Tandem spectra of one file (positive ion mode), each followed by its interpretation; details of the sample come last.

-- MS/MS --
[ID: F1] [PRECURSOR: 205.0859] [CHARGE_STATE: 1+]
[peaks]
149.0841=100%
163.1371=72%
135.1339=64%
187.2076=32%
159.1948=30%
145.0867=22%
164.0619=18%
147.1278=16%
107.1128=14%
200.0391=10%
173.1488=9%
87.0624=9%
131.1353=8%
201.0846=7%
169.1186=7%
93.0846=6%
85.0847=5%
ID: Best ion formula, uncertain: C12H13O3+. This scan alone may not settle the call. Much of the strong signal is not assigned to this ion. RT 24.3 min.

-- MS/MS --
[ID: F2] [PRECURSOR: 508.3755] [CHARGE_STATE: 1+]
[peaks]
490.3649=100% C26H53NO5P+
367.2861=55%
240.1203=44%
491.3878=29%
255.2530=20%
180.9785=19%
448.4596=16%
423.2609=10%
450.3543=10%
421.2997=10%
472.3582=10%
104.0962=8%
473.4800=7%
499.4149=6%
449.4520=6%
184.1335=6% C10H18NO2+
452.3112=6% C22H47NO6P+
476.4273=6%
ID: Best ion formula, uncertain: C26H55NO6P+. Estimated probability 0.52. RT 28.6 min.

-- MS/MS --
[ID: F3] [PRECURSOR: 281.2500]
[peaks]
281.2474=100% C18H33O2+ precursor
263.2370=22% C18H31O+
235.2418=18% C17H31+
113.0597=17% C6H9O2+
109.1012=15% C8H13+
123.1168=14% C9H15+
151.1479=13% C11H19+
137.1324=12% C10H17+
264.2403=11%
95.0856=11% C7H11+
245.2261=9% C18H29+
155.1065=8% C9H15O2+
137.0959=8% C9H13O+
165.1636=7% C12H21+
123.0804=7% C8H11O+
141.0908=7% C8H13O2+
127.0752=7% C7H11O2+
246.2296=6%
ID: Best ion formula, uncertain: C18H33O2+. Estimated probability 0.80. RT 23.3 min.

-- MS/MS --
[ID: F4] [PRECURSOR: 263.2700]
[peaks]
132.1380=100% C7H18NO+
245.2255=6%
ID: Best ion formula, uncertain: C14H35N2O2+. Estimated probability 0.74. RT 28.4 min.

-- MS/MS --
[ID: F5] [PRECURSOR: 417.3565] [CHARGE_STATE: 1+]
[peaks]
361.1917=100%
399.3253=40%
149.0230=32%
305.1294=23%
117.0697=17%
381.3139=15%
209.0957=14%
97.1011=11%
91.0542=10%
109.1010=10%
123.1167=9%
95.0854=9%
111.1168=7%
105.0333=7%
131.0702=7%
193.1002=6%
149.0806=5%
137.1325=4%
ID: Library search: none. No confident formula. Small ions: 123.1167 C9H15+, 117.0697 C9H9+, 111.1168 C8H15+, 109.1010 C8H13+, 97.1011 C7H13+, 95.0854 C7H11+, 91.0542 C7H7+. RT 29.6 min.

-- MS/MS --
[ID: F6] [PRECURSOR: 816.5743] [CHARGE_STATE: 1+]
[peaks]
184.0731=100% C5H15NO4P+
164.9203=62%
185.0772=11%
125.0005=4% C2H6O4P+
142.9375=4%
600.2517=4%
771.1057=4%
540.8517=4%
ID: Likely the lipid PC 36:3;O2 (C44H82NO10P, [M+H]+). Estimated probability 0.80. RT 28.0 min.

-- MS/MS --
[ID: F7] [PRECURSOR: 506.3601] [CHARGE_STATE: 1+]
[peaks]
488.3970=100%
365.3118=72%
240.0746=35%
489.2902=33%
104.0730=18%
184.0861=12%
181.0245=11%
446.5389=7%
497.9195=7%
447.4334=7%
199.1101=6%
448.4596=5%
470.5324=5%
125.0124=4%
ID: The ion is C26H53NO6P+. This scan alone may not settle the call. RT 24.5 min.

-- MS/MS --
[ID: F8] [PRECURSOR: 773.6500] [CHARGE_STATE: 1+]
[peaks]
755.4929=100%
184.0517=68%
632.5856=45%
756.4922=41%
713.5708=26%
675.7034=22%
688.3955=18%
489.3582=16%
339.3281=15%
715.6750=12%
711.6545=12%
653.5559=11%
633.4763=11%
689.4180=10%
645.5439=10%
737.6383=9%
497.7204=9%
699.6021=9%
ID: The ion is C44H90N2O6P+. This scan alone may not settle the call. RT 29.1 min.

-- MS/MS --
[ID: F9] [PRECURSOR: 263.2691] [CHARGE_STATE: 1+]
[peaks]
132.1382=100% C7H18NO+
95.0855=7% C7H11+
245.2257=6%
109.1011=6% C8H13+
123.1165=4% C9H15+
ID: Best ion formula, uncertain: C14H35N2O2+. Estimated probability 0.74. RT 26.2 min.

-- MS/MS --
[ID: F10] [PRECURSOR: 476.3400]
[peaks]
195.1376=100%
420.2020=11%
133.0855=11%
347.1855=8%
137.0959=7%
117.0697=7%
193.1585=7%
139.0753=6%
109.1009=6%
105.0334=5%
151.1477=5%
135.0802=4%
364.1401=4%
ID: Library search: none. Ranked ion formulas (unconfirmed): C25H50NO5S+, score 0.44. Small ions: 151.1477 C11H19+, 117.0697 C9H9+, 109.1009 C8H13+. RT 24.1 min.

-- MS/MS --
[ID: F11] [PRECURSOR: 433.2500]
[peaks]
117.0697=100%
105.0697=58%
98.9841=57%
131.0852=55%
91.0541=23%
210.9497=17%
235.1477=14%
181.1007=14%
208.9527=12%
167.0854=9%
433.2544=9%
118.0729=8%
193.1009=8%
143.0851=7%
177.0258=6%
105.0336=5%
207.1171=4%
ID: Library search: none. No confident formula. Small ions: 143.0851 C11H11+, 131.0852 C10H11+, 117.0697 C9H9+, 105.0697 C8H9+, 91.0541 C7H7+. Often a marker: 91.0541 (benzyl or tropylium); isomers are possible. RT 27.0 min.

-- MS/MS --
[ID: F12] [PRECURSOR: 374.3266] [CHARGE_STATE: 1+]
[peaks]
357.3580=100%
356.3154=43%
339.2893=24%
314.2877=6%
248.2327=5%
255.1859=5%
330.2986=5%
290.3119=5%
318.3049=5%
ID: Best ion formula, uncertain: C21H44NO4+. Much of the strong signal is not assigned to this ion. RT 28.0 min.

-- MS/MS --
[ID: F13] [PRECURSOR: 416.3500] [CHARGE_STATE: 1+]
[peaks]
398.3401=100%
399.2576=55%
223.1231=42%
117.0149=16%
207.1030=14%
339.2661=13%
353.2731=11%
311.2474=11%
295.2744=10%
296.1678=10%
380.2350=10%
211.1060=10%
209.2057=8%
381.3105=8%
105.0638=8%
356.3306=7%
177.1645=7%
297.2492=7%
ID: Best ion formula, uncertain: C27H46NO2+. RT 23.9 min.

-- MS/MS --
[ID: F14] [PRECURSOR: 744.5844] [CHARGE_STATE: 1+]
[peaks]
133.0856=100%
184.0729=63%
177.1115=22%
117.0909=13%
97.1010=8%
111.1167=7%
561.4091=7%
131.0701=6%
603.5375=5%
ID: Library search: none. Ranked ion formulas (unconfirmed): C42H83NO7P+, score 0.26. Small ions: 111.1167 C8H15+, 97.1010 C7H13+. RT 28.0 min.

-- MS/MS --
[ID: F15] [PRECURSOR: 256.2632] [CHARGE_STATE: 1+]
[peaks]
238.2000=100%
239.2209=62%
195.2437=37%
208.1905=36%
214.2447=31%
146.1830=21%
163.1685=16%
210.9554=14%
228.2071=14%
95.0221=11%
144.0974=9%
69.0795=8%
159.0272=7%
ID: Best ion formula, uncertain: C16H34NO+. Much of the strong signal is not assigned to this ion. RT 25.5 min.

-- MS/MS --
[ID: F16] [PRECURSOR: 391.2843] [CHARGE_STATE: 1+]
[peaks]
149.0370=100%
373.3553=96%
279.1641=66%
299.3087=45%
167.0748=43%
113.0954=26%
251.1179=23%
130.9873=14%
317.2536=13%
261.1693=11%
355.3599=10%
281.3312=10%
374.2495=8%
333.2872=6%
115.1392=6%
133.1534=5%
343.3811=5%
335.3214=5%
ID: Best ion formula, uncertain: C24H39O4+. Much of the strong signal is not assigned to this ion. RT 28.3 min.

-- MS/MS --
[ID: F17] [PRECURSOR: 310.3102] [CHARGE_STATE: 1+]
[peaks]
292.2773=100%
280.3003=37% C19H38N+
232.1552=14%
206.1255=12%
293.3365=11%
274.2958=10%
264.3242=8%
165.1660=7%
166.2069=6%
208.2111=6%
226.2870=6%
194.1381=6%
254.2531=5%
184.1791=4%
ID: Best ion formula, uncertain: C20H40NO+. Estimated probability 0.82. RT 27.9 min.

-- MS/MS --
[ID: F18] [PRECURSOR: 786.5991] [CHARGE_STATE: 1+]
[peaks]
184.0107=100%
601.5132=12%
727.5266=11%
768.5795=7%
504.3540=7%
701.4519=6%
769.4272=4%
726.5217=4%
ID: Best ion formula, uncertain: C44H85NO8P+. This scan alone may not settle the call. Much of the strong signal is not assigned to this ion. RT 28.8 min.

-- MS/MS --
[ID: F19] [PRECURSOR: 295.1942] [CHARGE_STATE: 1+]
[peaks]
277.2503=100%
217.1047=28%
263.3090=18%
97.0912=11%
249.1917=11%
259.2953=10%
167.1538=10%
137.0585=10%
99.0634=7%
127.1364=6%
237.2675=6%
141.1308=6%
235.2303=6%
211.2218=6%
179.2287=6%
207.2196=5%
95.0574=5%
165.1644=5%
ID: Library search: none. No confident formula. Small ions: 167.1538 C10H19N2+, 165.1644 C12H21+. RT 26.6 min.

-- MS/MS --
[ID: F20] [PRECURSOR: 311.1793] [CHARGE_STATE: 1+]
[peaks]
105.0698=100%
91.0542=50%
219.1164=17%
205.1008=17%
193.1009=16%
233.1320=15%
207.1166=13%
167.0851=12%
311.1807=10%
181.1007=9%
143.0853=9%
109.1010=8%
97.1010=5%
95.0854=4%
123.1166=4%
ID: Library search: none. Ranked ion formulas (unconfirmed): C24H23+, score 0.79. If C24H23+: main product ions: 233.1320 C18H17+, 219.1164 C17H15+, 207.1166 C16H15+, 205.1008 C16H13+, 193.1009 C15H13+, 181.1007 C14H13+, 167.0851 C13H11+, 143.0853 C11H11+, 123.1166 C9H15+, 109.1010 C8H13+, 105.0698 C8H9+, 97.1010 C7H13+, 95.0854 C7H11+, 91.0542 C7H7+. Precursor loses C6H6 to 233.1320. RT 26.1 min.

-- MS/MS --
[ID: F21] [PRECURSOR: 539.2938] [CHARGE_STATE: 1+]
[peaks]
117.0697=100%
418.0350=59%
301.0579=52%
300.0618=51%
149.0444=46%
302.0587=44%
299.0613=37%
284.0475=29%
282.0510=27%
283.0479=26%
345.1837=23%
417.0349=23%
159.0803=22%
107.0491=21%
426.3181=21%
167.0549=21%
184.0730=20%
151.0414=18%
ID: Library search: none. No confident formula. Small ions: 117.0697 C9H9+. RT 27.7 min.

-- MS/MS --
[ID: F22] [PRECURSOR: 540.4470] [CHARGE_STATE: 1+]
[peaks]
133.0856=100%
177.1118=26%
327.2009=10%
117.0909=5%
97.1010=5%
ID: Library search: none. No confident formula. RT 24.6 min.

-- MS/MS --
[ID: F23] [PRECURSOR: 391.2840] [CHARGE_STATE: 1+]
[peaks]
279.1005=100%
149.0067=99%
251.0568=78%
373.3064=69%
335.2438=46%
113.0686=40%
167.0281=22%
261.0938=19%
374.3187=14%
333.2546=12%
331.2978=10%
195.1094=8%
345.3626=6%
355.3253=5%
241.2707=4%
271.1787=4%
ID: The ion is C24H39O4+. This scan alone may not settle the call. Much of the strong signal is not assigned to this ion. RT 27.3 min.

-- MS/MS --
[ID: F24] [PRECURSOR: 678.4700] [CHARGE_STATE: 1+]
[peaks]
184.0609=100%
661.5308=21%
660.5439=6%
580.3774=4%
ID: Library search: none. Ranked ion formulas (unconfirmed): C35H69NO9P+, score 0.27. RT 27.3 min.

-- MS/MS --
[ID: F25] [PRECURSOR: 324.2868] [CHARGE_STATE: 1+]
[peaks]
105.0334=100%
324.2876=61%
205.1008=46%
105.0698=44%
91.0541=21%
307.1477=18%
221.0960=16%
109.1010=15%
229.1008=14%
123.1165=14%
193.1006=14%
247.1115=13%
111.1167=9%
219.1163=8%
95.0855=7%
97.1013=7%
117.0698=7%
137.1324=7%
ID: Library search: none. No confident formula. Small ions: 123.1165 C9H15+, 117.0698 C9H9+, 111.1167 C8H15+, 109.1010 C8H13+, 105.0698 C8H9+, 97.1013 C7H13+, 95.0855 C7H11+, 91.0541 C7H7+. Often a marker: 91.0541 (benzyl or tropylium); isomers are possible. RT 23.6 min.

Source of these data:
Source: Homo sapiens
MS platform: LTQ Orbitrap Velos
Preparation in this study: MPLEx chloroform/methanol extraction of cells; lipid (organic) phase dried and analysed by reversed-phase LC-MS/MS on LTQ Orbitrap Velos, positive mode, HSS T3 column.
Study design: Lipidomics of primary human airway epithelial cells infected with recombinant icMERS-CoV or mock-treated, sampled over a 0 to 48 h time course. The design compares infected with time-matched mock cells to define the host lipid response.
Sample metadata: extract: MPLEx chloroform/methanol, lipid phase; method: lipidomics, positive mode, LC-MS/MS, LTQ Orbitrap Velos; material: primary human airway epithelial cells; treatment: icMERS-CoV infection; time: 0 h
Dataset: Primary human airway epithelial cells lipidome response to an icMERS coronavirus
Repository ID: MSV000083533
